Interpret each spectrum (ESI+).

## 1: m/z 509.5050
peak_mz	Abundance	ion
226.2163	137	C14H28NO+
227.2210	51
253.2637	158	C16H33N2+
254.2485	931	C16H32NO+
255.2497	161
271.2742	141	C16H35N2O+
272.2778	46
281.2941	128	C18H37N2+
282.2797	1000	C18H36NO+
283.2830	206
299.3045	141
310.3125	91
311.3131	48
509.5005	54	C32H65N2O2+ (precursor)
Annotation?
[M+H]+ of C32H64N2O2; a weak lead is N-[2-(tetradecanoylamino)ethyl]hexadecanamide, CCCCCCCCCCCCCCCC(=O)NCCNC(=O)CCCCCCCCCCCCC or something close to it. Likely class: Fatty Acyls. Estimated probability 0.50. Eluted at 641 s.
Ranked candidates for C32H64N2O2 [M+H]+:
N-[2-(tetradecanoylamino)ethyl]hexadecanamide, CCCCCCCCCCCCCCCC(=O)NCCNC(=O)CCCCCCCCCCCCC: 0.50
not listed: 0.50

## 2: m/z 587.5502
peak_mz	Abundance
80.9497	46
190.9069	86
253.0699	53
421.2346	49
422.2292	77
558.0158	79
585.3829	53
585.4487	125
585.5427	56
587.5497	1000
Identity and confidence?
Likely inorganic or metal-containing ion. This scan alone may not settle the call. Estimated probability 0.78. Eluted at 663 s.

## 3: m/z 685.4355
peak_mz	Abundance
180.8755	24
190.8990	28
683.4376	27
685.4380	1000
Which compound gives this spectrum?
Ion formula C42H63NaO4P+; adduct and structure open. This ion alone may not settle the call. Eluted at 676 s.

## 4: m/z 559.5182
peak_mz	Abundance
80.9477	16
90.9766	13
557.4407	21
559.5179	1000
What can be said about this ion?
Likely inorganic or metal-containing ion. This scan alone may not settle the call. Estimated probability 0.78. Eluted at 688 s.

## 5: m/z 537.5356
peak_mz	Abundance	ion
281.2952	187	C18H37N2+
282.2795	1000	C18H36NO+
283.2827	221
284.2861	21
299.3058	190	C18H39N2O+
300.3092	48
537.5363	25	C34H69N2O2+ (precursor)
Best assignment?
[M+H]+ of C34H68N2O2; a weak lead is N-[2-(hexadecanoylamino)ethyl]hexadecanamide, CCCCCCCCCCCCCCCC(=O)NCCNC(=O)CCCCCCCCCCCCCCC or something close to it. Estimated probability 0.68. Eluted at 692 s.
Ranked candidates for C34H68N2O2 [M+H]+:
N-[2-(hexadecanoylamino)ethyl]hexadecanamide, CCCCCCCCCCCCCCCC(=O)NCCNC(=O)CCCCCCCCCCCCCCC: 0.68
not listed: 0.32

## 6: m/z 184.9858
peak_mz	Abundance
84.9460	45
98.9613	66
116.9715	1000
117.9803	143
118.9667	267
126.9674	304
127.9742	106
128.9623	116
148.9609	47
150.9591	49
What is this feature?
Likely inorganic or metal-containing ion. Estimated probability 0.80. Eluted at 698 s.

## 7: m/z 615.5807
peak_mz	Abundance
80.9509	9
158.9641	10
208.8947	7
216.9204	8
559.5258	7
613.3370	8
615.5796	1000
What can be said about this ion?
Ion formula C38H76N2NaO2+; adduct and structure open. This ion alone may not settle the call. Eluted at 722 s.

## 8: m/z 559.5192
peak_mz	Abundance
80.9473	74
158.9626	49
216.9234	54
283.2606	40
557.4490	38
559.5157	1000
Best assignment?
Likely inorganic or metal-containing ion. Estimated probability 0.80. Eluted at 722 s.

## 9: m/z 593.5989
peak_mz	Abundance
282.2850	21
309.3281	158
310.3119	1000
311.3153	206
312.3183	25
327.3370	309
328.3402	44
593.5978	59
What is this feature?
Best ion formula, uncertain: C38H77N2O2+. This spectrum alone may not be enough to confirm it. Eluted at 723 s.

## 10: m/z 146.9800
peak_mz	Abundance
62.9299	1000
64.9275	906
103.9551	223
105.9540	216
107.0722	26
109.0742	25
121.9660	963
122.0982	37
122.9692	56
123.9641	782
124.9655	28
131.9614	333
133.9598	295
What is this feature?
Likely inorganic or metal-containing ion. Estimated probability 0.80. Eluted at 728 s.

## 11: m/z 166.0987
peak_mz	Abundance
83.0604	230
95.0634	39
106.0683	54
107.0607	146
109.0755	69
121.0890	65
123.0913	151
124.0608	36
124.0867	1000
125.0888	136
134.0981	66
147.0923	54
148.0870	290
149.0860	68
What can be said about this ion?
Mass differences fit H2O to 148.0870. Small ions: 148.0870 C8H10N3+, 124.0867 C6H10N3+, 123.0913 C7H11N2+, 109.0755 C6H9N2+, 107.0607 C6H7N2+, 83.0604 C4H7N2+. Eluted at 729 s.

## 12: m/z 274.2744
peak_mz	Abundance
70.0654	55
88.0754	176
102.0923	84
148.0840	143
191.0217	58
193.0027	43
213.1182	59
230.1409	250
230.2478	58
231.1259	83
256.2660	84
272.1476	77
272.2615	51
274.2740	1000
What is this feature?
Best ion formula, uncertain: C16H36NO2+. Eluted at 729 s.

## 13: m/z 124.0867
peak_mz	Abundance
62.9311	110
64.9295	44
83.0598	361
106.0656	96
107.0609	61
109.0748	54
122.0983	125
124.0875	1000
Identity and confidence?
Ion formula C6H10N3+; adduct and structure open. Eluted at 730 s.

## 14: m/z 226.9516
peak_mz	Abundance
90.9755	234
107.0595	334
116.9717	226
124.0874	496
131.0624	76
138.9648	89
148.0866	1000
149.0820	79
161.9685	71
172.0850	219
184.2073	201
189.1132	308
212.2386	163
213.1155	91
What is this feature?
Likely inorganic or metal-containing ion. This scan alone may not settle the call. Estimated probability 0.78. Eluted at 731 s.

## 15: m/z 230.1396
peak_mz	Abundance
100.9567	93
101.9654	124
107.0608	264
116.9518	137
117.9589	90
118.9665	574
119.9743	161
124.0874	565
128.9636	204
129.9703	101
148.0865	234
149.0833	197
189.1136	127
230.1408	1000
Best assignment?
Best ion formula, uncertain: C12H16N5+. Eluted at 736 s.

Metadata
Sample origin: Acinonyx jubatus
Instrument: maXis
Method: C18 UHPLC, maXis Q-TOF, positive mode
Treatment: beef-only diet
Material: feces
Extract: 50% methanol
Data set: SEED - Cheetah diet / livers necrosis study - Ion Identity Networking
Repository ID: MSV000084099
